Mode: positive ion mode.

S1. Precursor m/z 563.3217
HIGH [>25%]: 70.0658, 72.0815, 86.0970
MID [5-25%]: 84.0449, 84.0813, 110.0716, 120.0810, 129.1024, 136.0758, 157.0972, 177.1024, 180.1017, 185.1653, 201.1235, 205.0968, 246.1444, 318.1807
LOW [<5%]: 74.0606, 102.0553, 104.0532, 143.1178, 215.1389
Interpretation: By mass alone: 129.1024 C6H13N2O+, 120.0810 C8H10N+, 86.0970 C5H12N+, 84.0813 C5H10N+, 84.0449 C4H6NO+, 72.0815 C4H10N+, 70.0658 C4H8N+. RT = 2.8 min

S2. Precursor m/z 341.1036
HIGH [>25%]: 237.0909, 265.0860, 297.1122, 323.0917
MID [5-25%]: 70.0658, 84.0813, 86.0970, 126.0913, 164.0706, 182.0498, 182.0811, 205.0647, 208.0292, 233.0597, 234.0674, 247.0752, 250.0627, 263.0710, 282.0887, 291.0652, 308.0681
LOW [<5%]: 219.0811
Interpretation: By mass alone: 86.0970 C5H12N+, 84.0813 C5H10N+, 70.0658 C4H8N+. RT = 2.8 min

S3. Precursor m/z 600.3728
HIGH [>25%]: 70.0659 [C4H8N+], 72.0815 [C4H10N+], 86.0970 [C5H12N+], 143.1180 [C7H15N2O+], 171.1129 [C8H15N2O2+], 242.1499 [C11H20N3O3+]
MID [5-25%]: 84.0812 [C5H10N+], 110.0719 [C5H8N3+], 120.0807 [C8H10N+], 129.1027 [C6H13N2O+], 136.0758 [C8H10NO+], 197.1292 [C10H17N2O2+], 203.1391 [C9H19N2O3+], 211.1806 [C12H23N2O+], 225.1597 [C12H21N2O2+], 228.1341 [C10H18N3O3+], 299.1709, 310.2125 [C16H28N3O3+], 313.2232 [C15H29N4O3+], 341.2180, 398.2392 [C18H32N5O5+], 483.3286 [C23H43N6O5+]
Interpretation: Likely formula C27H49N7O8 ([M+H]+, ion C27H50N7O8+). RT = 2.8 min

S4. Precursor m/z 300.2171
HIGH [>25%]: 240.1956 [C14H26NO2+ (loss of C2H4O2)], 300.2177 [precursor]
MID [5-25%]: 70.0658 [C4H8N+], 84.0813 [C5H10N+], 86.0970 [C5H12N+], 222.1859 [C14H24NO+ (loss of C2H6O3)]
LOW [<5%]: 72.0814, 81.0705, 83.0861, 130.0651
Interpretation: Likely formula C16H29NO4 ([M+H]+, ion C16H30NO4+). RT = 2.8 min.
Possible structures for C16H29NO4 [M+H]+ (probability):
  CC(=O)OC1CCC(CCCCCCCC(=O)O)NC1C (in silico), p=14%
  CCCCCC=CCCCNC(C(=O)O)C(C)OC(C)=O, p=10%
  10-methoxy-10-oxo-9-piperidin-1-yldecanoic acid, COC(=O)C(CCCCCCCC(=O)O)N1CCCCC1, p=3%
  something else, p=73%

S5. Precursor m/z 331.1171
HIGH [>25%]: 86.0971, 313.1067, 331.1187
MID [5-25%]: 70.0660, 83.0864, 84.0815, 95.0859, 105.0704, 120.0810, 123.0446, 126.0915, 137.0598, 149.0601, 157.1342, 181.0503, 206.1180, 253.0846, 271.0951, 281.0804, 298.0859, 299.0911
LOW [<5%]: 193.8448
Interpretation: Precursor loses H2O to 313.1067, CH4O to 299.0911. By mass alone: 157.1342 C8H17N2O+, 126.0915 C7H12NO+, 123.0446 C7H7O2+, 120.0810 C8H10N+, 105.0704 C8H9+, 95.0859 C7H11+, 86.0971 C5H12N+, 84.0815 C5H10N+, 83.0864 C6H11+, 70.0660 C4H8N+. RT = 2.9 min

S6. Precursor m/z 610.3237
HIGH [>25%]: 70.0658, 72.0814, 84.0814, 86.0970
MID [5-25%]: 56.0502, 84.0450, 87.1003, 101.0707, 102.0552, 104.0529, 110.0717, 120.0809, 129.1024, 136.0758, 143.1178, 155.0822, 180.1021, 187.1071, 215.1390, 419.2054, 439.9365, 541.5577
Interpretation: By mass alone: 129.1024 C6H13N2O+, 120.0809 C8H10N+, 102.0552 C4H8NO2+, 101.0707 C4H9N2O+, 86.0970 C5H12N+, 84.0814 C5H10N+, 84.0450 C4H6NO+, 72.0814 C4H10N+, 70.0658 C4H8N+, 56.0502 C3H6N+. RT = 2.9 min

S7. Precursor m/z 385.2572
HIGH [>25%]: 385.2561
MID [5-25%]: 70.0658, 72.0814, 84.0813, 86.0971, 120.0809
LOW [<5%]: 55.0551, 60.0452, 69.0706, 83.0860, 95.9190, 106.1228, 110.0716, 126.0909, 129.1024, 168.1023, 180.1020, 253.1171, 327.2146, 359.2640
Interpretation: By mass alone: 129.1024 C6H13N2O+, 120.0809 C8H10N+, 86.0971 C5H12N+, 84.0813 C5H10N+, 83.0860 C6H11+, 72.0814 C4H10N+, 70.0658 C4H8N+, 69.0706 C5H9+, 60.0452 C2H6NO+, 55.0551 C4H7+. RT = 2.9 min

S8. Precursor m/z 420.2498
HIGH [>25%]: 420.2493 [precursor]
MID [5-25%]: 86.0970 [C5H12N+], 108.0813 [C7H10N+], 168.1020 [C9H14NO2+], 259.1442 [C15H19N2O2+], 277.1548 [C15H21N2O3+], 295.1653 [C15H23N2O4+]
LOW [<5%]: 55.0550 [C4H7+], 70.0659 [C4H8N+], 72.0814 [C4H10N+], 83.0862 [C6H11+], 84.0814 [C5H10N+], 116.0705 [C5H10NO2+], 120.0809 [C8H10N+], 126.0916 [C7H12NO+], 129.1022 [C6H13N2O+], 150.0914 [C9H12NO+], 194.1051 [C10H14N2O2+•], 234.1494 [C14H20NO2+], 235.1449 [C13H19N2O2+], 303.1706 [C17H23N2O3+], 310.1873
Interpretation: Ion formula probably C22H34N3O5+. This scan alone may not settle the call. RT = 2.9 min

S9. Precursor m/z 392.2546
HIGH [>25%]: 84.0814 [C5H10N+], 86.0970 [C5H12N+], 100.0761 [C5H10NO+], 166.0863 [C9H12NO2+], 199.1805 [C11H23N2O+], 249.1599 [C14H21N2O2+], 267.1707 [C14H23N2O3+], 374.2439 [C21H32N3O3+ (loss of H2O)], 392.2551 [precursor]
MID [5-25%]: 70.0657 [C4H8N+], 110.0715 [C5H8N3+], 120.0811 [C8H10N+], 122.0966 [C8H12N+], 126.0915 [C7H12NO+], 180.1024 [C10H14NO2+], 189.1386 [C12H17N2+], 190.1227 [C12H16NO+], 225.1351, 227.1750 [C12H23N2O2+], 232.1328 [C14H18NO2+], 314.2235 [C19H28N3O+ (loss of C2H6O3)], 357.2176 [C21H29N2O3+ (loss of H2O + NH3)]
Interpretation: [M+H]+ of C21H33N3O4; a weak lead is Leu-Leu-Phe, CC(C)CC(N)C(=O)NC(CC(C)C)C(=O)NC(Cc1ccccc1)C(=O)O or something close to it. This scan alone may not settle the call. RT = 3.0 min.
Possible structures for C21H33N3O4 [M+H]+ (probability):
  Leu-Leu-Phe, CC(C)CC(N)C(=O)NC(CC(C)C)C(=O)NC(Cc1ccccc1)C(=O)O, p=17%
  Ile-Leu-Phe, CCC(C)C(N)C(=O)NC(CC(C)C)C(=O)NC(Cc1ccccc1)C(=O)O, p=4%
  Leu-Ile-Phe, CCC(C)C(NC(=O)C(N)CC(C)C)C(=O)NC(Cc1ccccc1)C(=O)O, p=4%
  Ile-Ile-Phe, CCC(C)C(N)C(=O)NC(C(=O)NC(Cc1ccccc1)C(=O)O)C(C)CC, p=3%
  something else, p=72%

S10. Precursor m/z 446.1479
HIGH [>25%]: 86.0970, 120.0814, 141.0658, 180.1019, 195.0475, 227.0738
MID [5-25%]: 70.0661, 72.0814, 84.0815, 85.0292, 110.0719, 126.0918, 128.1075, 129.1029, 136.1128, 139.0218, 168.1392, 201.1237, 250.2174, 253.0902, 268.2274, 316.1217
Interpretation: By mass alone: 168.1392 C10H18NO+, 141.0658 C6H9N2O2+, 136.1128 C9H14N+, 129.1029 C6H13N2O+, 128.1075 C7H14NO+, 126.0918 C7H12NO+, 120.0814 C8H10N+, 86.0970 C5H12N+, 85.0292 C4H5O2+, 84.0815 C5H10N+, 72.0814 C4H10N+, 70.0661 C4H8N+. RT = 3.0 min

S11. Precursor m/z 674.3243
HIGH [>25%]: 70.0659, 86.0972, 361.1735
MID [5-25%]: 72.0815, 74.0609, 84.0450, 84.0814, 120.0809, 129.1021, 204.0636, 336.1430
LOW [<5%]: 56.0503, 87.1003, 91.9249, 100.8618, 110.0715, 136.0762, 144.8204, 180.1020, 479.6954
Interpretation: By mass alone: 120.0809 C8H10N+, 86.0972 C5H12N+, 84.0814 C5H10N+, 84.0450 C4H6NO+, 74.0609 C3H8NO+, 72.0815 C4H10N+, 70.0659 C4H8N+. RT = 3.0 min

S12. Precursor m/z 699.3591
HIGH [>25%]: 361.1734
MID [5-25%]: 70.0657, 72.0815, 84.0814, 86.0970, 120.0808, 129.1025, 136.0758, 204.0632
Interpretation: By mass alone: 129.1025 C6H13N2O+, 120.0808 C8H10N+, 86.0970 C5H12N+, 84.0814 C5H10N+, 72.0815 C4H10N+, 70.0657 C4H8N+. RT = 3.0 min

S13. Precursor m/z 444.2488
HIGH [>25%]: 86.0971 [C5H12N+], 301.1546 [C17H21N2O3+], 444.2523 [precursor]
MID [5-25%]: 55.0550 [C4H7+], 70.0659 [C4H8N+], 72.0814 [C4H10N+], 83.0862 [C6H11+], 84.0813 [C5H10N+], 120.0813 [C8H10N+], 126.0915 [C7H12NO+], 129.1027 [C6H13N2O+], 152.0709 [C8H10NO2+], 154.0862 [C8H12NO2+], 166.0859 [C9H12NO2+], 168.1017 [C9H14NO2+], 180.0477, 198.0584, 227.1178 [C14H15N2O+], 229.1336 [C14H17N2O+], 283.1434 [C17H19N2O2+], 293.1845, 426.2380 [C24H32N3O4+ (loss of H2O)]
Interpretation: Ion formula probably C24H34N3O5+. RT = 3.1 min

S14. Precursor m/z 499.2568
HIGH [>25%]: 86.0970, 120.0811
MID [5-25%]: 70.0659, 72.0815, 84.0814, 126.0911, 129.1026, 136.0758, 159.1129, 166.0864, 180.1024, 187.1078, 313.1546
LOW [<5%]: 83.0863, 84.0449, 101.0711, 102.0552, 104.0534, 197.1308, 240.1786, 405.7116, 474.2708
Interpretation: By mass alone: 136.0758 C8H10NO+, 129.1026 C6H13N2O+, 120.0811 C8H10N+, 86.0970 C5H12N+, 84.0814 C5H10N+, 72.0815 C4H10N+, 70.0659 C4H8N+. RT = 3.1 min

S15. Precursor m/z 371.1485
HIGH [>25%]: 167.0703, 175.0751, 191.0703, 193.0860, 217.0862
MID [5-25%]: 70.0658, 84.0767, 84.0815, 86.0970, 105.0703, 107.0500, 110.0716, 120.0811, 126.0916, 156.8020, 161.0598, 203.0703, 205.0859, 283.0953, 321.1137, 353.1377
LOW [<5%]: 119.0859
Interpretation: Precursor loses H2O to 353.1377. By mass alone: 126.0916 C7H12NO+, 120.0811 C8H10N+, 107.0500 C7H7O+, 105.0703 C8H9+, 86.0970 C5H12N+, 84.0815 C5H10N+, 70.0658 C4H8N+. RT = 3.1 min

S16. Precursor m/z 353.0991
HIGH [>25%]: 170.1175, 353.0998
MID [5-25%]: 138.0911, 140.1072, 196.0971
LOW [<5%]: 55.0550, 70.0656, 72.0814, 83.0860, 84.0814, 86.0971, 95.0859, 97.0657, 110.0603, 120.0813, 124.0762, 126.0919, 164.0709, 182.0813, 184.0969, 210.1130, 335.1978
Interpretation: By mass alone: 140.1072 C8H14NO+, 126.0919 C7H12NO+, 124.0762 C7H10NO+, 120.0813 C8H10N+, 110.0603 C6H8NO+, 97.0657 C6H9O+, 95.0859 C7H11+, 86.0971 C5H12N+, 84.0814 C5H10N+, 83.0860 C6H11+, 72.0814 C4H10N+, 70.0656 C4H8N+, 55.0550 C4H7+. Formula candidates: C16H21N2O3S2+ (96% of fragment height). RT = 3.1 min

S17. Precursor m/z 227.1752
HIGH [>25%]: 86.0970 [C5H12N+], 154.1590 [C10H20N+ (loss of C2H3NO2)], 199.1805 [C11H23N2O+ (loss of CO)], 227.1754 [precursor]
MID [5-25%]: 114.0916 [C6H12NO+], 182.1540 [C11H20NO+ (loss of CH3NO)]
LOW [<5%]: 69.0706
Interpretation: [M+H]+ of C12H22N2O2; a weak lead is Cyclo(L-leucyl-leucyl), CC(C)CC1NC(=O)C(CC(C)C)NC1=O or something close to it. RT = 3.1 min.
Possible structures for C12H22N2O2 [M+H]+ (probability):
  Cyclo(L-leucyl-leucyl), CC(C)CC1NC(=O)C(CC(C)C)NC1=O, p=51%
  Cyclo-(Leu-Ile), CCC(C)C1N=C(O)C(CC(C)C)N=C1O, p=4%
  something else, p=45%

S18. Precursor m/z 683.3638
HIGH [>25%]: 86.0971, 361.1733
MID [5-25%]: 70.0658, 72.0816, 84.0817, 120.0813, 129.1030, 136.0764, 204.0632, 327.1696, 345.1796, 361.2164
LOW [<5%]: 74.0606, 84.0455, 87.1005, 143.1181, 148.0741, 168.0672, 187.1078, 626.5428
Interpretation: By mass alone: 136.0764 C8H10NO+, 129.1030 C6H13N2O+, 120.0813 C8H10N+, 86.0971 C5H12N+, 84.0817 C5H10N+, 72.0816 C4H10N+, 70.0658 C4H8N+. RT = 3.1 min

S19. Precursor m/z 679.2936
HIGH [>25%]: 70.0658 [C4H8N+], 84.0814 [C5H10N+], 86.0970 [C5H12N+], 129.1026 [C6H13N2O+]
MID [5-25%]: 72.0817 [C4H10N+], 84.0450 [C4H6NO+], 110.0715 [C5H8N3+], 120.0812 [C8H10N+], 136.0757 [C8H10NO+], 138.0915 [C8H12NO+], 157.1332 [C8H17N2O+], 166.0858 [C9H12NO2+], 186.1232 [C8H16N3O2+], 204.0657 [C11H10NO3+], 215.1390 [C10H19N2O3+], 325.1177 [C18H17N2O4+], 337.1185 [C19H17N2O4+], 341.1467 [C14H21N4O6+], 361.1735 [C14H25N4O7+], 464.2148, 490.1945, 522.2211
Interpretation: Ion formula probably C35H43N4O10+. This spectrum alone may not be enough to confirm it. RT = 3.2 min.
Possible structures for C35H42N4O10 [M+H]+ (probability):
  Hv-NCC-1, COC(=O)C1C(=O)c2c([nH]c(Cc3[nH]c(C=O)c(C)c3CCO)c2C)C1c1[nH]c(CC2NC(=O)C(C(O)CO)=C2C)c(C)c1CCC(=O)O, p=15%
  something else, p=85%

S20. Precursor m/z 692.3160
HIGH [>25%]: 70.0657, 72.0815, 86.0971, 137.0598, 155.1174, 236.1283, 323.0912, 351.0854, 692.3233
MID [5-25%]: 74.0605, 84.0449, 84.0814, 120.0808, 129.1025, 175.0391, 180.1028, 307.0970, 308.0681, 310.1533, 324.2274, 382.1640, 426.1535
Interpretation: By mass alone: 129.1025 C6H13N2O+, 120.0808 C8H10N+, 86.0971 C5H12N+, 84.0814 C5H10N+, 84.0449 C4H6NO+, 74.0605 C3H8NO+, 72.0815 C4H10N+, 70.0657 C4H8N+. RT = 3.2 min

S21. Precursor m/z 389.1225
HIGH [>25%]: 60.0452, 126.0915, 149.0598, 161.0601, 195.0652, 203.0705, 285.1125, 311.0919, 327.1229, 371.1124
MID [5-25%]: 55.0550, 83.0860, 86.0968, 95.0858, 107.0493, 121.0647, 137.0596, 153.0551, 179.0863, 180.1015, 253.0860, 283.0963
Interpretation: Precursor loses H2O to 371.1124. By mass alone: 153.0551 C8H9O3+, 126.0915 C7H12NO+, 107.0493 C7H7O+, 95.0858 C7H11+, 86.0968 C5H12N+, 83.0860 C6H11+, 60.0452 C2H6NO+, 55.0550 C4H7+. Formula candidates: C12H25N2O10S+ (97% of fragment height). RT = 3.4 min

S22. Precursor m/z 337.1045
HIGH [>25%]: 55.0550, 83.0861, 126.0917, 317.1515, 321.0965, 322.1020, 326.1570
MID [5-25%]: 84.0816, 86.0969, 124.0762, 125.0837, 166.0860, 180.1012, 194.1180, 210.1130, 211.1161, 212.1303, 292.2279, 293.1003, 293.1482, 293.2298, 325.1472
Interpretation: Composition C18H18NaO5+; not identified further. Another ion of the same compound would help confirm this. RT = 3.4 min

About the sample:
Organism or sample type: Homo sapiens
Acquired on: Q Exactive
Study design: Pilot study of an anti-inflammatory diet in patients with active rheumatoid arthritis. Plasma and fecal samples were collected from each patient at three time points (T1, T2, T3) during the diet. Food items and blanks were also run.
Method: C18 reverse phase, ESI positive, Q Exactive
Material: feces
Time: visit T3
Treatment: anti-inflammatory diet
Extract: methanol-water (1:1)
Clinical group: rheumatoid arthritis
Data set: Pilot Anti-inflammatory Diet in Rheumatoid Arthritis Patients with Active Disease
